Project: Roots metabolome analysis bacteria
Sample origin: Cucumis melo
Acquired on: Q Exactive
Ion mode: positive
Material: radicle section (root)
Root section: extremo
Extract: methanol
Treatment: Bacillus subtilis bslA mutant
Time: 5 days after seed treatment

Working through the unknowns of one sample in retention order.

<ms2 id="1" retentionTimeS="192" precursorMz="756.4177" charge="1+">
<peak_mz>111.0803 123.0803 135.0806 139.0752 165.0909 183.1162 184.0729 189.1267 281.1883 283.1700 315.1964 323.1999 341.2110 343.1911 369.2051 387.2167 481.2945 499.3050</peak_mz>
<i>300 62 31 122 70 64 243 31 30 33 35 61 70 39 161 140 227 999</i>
<label>"C7H11O+" "C8H11O+" "" "C8H11O2+" "C10H13O2+" "C14H15+" "C9H12O4+•" "" "" "" "" "C22H27O2+" "C22H29O3+" "" "C23H29O4+" "C23H31O5+" "" "C30H43O6+"</label>
</ms2>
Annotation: C38H62NO14+; most likely C38H58O14 as [M+NH4]+. No structure assigned. Likely class: Steroids and steroid derivatives. Confidence 0.72.
Ranked candidates for C38H58O14 [M+NH4]+: CC(=O)OC(C)(C)C=CC(=O)C(C)(O)C1C(O)CC2(C)C3C(O)C=C4C(CC(OC5OC(CO)C(O)C(O)C5O)C(O)C4(C)C)C3(C)C(=O)CC12C (in silico) (0.10); not listed (0.90)

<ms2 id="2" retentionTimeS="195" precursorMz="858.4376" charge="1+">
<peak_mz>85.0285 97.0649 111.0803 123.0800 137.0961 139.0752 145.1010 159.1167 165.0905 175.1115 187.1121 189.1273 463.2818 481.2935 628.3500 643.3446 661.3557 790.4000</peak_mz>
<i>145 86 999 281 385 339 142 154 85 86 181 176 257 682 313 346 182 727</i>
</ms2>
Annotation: Small ions: 159.1167 C12H15+, 145.1010 C11H13+, 137.0961 C9H13O+, 111.0803 C7H11O+, 97.0649 C6H9O+, 85.0285 C4H5O2+. No formula scored well. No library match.

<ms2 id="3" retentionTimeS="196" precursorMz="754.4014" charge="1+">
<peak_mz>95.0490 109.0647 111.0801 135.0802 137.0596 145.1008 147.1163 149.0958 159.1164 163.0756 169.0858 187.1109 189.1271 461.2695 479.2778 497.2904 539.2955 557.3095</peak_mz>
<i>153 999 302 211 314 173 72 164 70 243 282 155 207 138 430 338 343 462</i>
<label>"C6H7O+" "C7H9O+" "C7H11O+" "C9H11O+" "C8H9O2+" "C11H13+" "C11H15+" "C10H13O+" "C12H15+" "C10H11O2+" "C9H13O3+" "C13H15O+" "C13H17O+" "" "" "C30H41O6+" "" "C32H45O8+ loss of C6H15NO6"</label>
</ms2>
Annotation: Ion formula probably C38H60NO14+. Confidence 0.86.

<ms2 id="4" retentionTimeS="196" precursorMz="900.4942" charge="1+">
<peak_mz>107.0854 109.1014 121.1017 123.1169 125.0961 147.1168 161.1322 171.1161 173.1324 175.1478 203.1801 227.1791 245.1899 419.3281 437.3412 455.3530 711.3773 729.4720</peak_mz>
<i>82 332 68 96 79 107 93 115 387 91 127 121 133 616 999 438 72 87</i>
<label>"C8H11+" "C8H13+" "C9H13+" "C9H15+" "C8H13O+" "C11H15+" "C12H17+" "C13H15+" "C13H17+" "C13H19+" "C15H23+" "C17H23+" "C17H25O+" "" "C30H45O2+" "C30H47O3+" "C33H59O16+ loss of C12H15NO" ""</label>
</ms2>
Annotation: C45H74NO17+; most likely C45H70O17 as [M+NH4]+. No structure assigned. Likely class: Steroids and steroid derivatives. Confidence 0.87.

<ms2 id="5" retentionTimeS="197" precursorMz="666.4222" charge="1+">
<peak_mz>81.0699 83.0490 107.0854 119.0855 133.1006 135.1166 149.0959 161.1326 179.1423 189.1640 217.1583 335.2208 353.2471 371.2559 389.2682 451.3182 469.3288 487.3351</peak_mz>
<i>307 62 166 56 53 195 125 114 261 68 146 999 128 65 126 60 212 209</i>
<label>"C6H9+" "C5H7O+" "C8H11+" "C9H11+" "C10H13+" "C10H15+" "C10H13O+" "C12H17+" "C12H19O+" "C14H21+" "C15H21O+" "C20H31O4+" "C24H33O2+" "" "C24H37O4+" "" "C30H45O4+ loss of C6H15NO6" ""</label>
</ms2>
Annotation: Ion formula probably C36H60NO10+. A better scan would help confirm this. Confidence 0.72.

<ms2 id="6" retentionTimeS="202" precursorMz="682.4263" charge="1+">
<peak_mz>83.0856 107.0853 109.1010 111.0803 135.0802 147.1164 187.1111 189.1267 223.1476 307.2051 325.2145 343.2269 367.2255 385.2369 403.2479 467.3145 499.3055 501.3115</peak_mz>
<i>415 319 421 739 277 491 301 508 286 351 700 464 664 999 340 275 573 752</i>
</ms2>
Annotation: Small ions: 147.1164 C11H15+, 135.0802 C9H11O+, 111.0803 C7H11O+, 109.1010 C8H13+, 107.0853 C8H11+, 83.0856 C6H11+. No formula scored well. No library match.

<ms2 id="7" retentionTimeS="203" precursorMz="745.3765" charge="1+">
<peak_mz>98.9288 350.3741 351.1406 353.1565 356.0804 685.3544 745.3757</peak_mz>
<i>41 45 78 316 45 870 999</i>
<label>"" "" "C16H24NaO7+" "C16H26NaO7+" "" "C36H54NaO11+ loss of C2H4O2" "precursor"</label>
</ms2>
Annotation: Tentatively CC(=O)OC(C)(C)C=CC(=O)C(C)(O)C1C(O)CC2(C)C3CC=C4C(CC(OC5OC(CO)C(O)C(O)C5O)C(O)C4(C)C)C3(C)C(=O)CC12C or a related isomer (C38H58O13, [M+Na]+). Likely class: Steroids and steroid derivatives. Confidence 0.51.
Ranked candidates for C38H58O13 [M+Na]+: CC(=O)OC(C)(C)C=CC(=O)C(C)(O)C1C(O)CC2(C)C3CC=C4C(CC(OC5OC(CO)C(O)C(O)C5O)C(O)C4(C)C)C3(C)C(=O)CC12C (0.37); CC(=O)OC(C)(C)C=CC(=O)C(C)(O)C1C(O)CC2(C)C3CC=C4C(CC(O)C(OC5OC(CO)C(O)C(O)C5O)C4(C)C)C3(C)C(=O)CC12C (in silico) (0.04); not listed (0.59)

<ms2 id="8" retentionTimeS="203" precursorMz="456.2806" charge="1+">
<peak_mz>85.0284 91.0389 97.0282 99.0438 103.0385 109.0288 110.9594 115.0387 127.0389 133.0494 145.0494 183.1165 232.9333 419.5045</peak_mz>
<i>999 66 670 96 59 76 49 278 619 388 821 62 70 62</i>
<label>"C4H5O2+" "C3H7O3+" "C5H5O2+" "C5H7O2+" "C4H7O3+" "C6H5O2+" "" "C5H7O3+" "C6H7O3+" "C5H9O4+" "C6H9O4+" "C14H15+" "" ""</label>
</ms2>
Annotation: Tentatively CCCCCCCCOC1OC(COC2OC(C)C(O)C(O)C2O)C(O)C(O)C1O or a related isomer (C20H38O10, [M+NH4]+). Confidence 0.52.

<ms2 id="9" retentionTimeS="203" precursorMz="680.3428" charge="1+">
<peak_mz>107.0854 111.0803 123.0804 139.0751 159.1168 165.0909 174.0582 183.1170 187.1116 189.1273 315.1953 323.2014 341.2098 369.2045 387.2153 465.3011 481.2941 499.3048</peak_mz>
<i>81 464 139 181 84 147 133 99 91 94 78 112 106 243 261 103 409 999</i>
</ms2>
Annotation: Small ions: 159.1168 C12H15+, 123.0804 C8H11O+, 111.0803 C7H11O+, 107.0854 C8H11+. Ranked ion formulas (unconfirmed): C38H50NO10+ 0.47. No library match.

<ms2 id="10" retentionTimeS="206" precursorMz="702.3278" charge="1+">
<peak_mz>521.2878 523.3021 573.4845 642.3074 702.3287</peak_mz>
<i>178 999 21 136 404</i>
<label>"" "" "" "C33H49NNaO8S+ loss of C2H4O2" "precursor"</label>
</ms2>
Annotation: Ion formula probably C35H53NNaO10S+. Confidence 0.64.

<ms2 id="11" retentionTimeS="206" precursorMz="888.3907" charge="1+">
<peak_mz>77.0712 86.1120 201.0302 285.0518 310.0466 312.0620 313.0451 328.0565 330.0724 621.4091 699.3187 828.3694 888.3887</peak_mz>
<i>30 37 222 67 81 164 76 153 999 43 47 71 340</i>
<label>"" "" "" "" "" "" "" "" "" "" "" "C40H59N3NaO12S+ loss of C2H4O2" "precursor"</label>
</ms2>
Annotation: C42H63N3NaO14S+; most likely C42H63N3O14S as [M+Na]+. No structure assigned. Confidence 0.89.

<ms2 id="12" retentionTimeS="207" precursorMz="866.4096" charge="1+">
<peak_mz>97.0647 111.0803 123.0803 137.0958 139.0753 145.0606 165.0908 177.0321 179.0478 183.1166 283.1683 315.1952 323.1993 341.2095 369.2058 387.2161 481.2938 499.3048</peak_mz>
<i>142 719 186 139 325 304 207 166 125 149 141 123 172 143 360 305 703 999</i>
<label>"C6H9O+" "C7H11O+" "C8H11O+" "C9H13O+" "C8H11O2+" "C5H9N2O3+" "C10H13O2+" "C5H9N2O3S+" "C5H11N2O3S+" "C14H15+" "" "C20H27O3+" "" "" "" "" "" ""</label>
</ms2>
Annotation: Ion formula probably C42H64N3O14S+. Confidence 0.61.
Ranked candidates for C42H63N3O14S [M+H]+: CC(=O)OC(C)(C)C(CC(=O)C(C)(O)C1C(O)CC2(C)C3CC=C4C(CC(O)C(=O)C4(C)C)C3(C)C(=O)CC12C)SCC(NC(=O)CCC(N)C(=O)O)C(=O)NCC(=O)O (in silico) (0.15); not listed (0.85)

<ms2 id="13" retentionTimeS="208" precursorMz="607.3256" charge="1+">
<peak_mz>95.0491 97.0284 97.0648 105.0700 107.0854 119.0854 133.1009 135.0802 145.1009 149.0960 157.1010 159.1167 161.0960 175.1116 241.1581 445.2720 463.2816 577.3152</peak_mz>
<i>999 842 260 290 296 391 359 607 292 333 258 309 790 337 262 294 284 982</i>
<label>"C6H7O+" "C5H5O2+" "C6H9O+" "C8H9+" "C8H11+" "C9H11+" "C10H13+" "C9H11O+" "C11H13+" "C10H13O+" "C12H13+" "C12H15+" "C11H13O+" "C12H15O+" "C17H21O+" "C30H37O3+ loss of C6H10O5" "" "C35H45O7+ loss of CH2O"</label>
</ms2>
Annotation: Ion formula probably C36H47O8+. Another ion of the same compound would help confirm this. Confidence 0.89.

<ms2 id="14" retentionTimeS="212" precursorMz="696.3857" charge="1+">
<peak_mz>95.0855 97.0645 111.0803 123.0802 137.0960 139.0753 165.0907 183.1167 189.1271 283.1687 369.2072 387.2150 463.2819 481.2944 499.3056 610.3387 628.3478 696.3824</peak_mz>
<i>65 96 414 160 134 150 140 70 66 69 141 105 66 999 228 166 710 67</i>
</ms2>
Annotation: Small ions: 137.0960 C9H13O+, 123.0802 C8H11O+, 111.0803 C7H11O+, 97.0645 C6H9O+, 95.0855 C7H11+. Ranked ion formulas (unconfirmed): C36H59NO10P+ 0.23. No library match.

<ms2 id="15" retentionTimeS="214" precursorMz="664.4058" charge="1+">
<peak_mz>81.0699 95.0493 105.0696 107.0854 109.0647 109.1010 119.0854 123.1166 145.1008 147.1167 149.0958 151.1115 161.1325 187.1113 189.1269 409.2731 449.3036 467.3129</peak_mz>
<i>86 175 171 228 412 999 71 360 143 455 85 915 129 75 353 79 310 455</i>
<label>"C6H9+" "C6H7O+" "C8H9+" "C8H11+" "C7H9O+" "C8H13+" "C9H11+" "C9H15+" "C11H13+" "C11H15+" "C10H13O+" "C10H15O+" "C12H17+" "C13H15O+" "C13H17O+" "C27H37O3+" "" ""</label>
</ms2>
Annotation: C36H58NO10+; most likely C36H54O10 as [M+NH4]+. No structure assigned. Confidence 0.88.
